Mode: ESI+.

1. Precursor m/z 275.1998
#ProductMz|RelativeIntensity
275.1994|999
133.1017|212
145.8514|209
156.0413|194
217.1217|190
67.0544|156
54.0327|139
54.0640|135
Best ion formula, uncertain: C18H27O2+. Retention time: 6.0 min.

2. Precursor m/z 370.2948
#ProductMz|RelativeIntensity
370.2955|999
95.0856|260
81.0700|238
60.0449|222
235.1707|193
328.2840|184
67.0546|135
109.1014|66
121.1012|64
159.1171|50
Best ion formula, uncertain: C21H40NO4+. Retention time: 6.2 min.
Peak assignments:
  370.2955: precursor
  328.2840: C19H38NO3+ (loss of C2H2O)
  159.1171: C12H15+
  121.1012: C9H13+
  109.1014: C8H13+
  95.0856: C7H11+
  81.0700: C6H9+
  67.0546: C5H7+
  60.0449: C2H6NO+

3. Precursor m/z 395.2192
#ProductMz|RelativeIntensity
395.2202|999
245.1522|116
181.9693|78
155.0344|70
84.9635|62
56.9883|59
Best ion formula, uncertain: C23H32NaO4+. Retention time: 6.4 min.

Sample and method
Source: Rattus norvegicus
Instrument: Q Exactive
Preparation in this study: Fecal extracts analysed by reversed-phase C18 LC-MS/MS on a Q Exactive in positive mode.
Material: feces
Treatment: control diet
Data set: ONR Primary - Rat - fecal
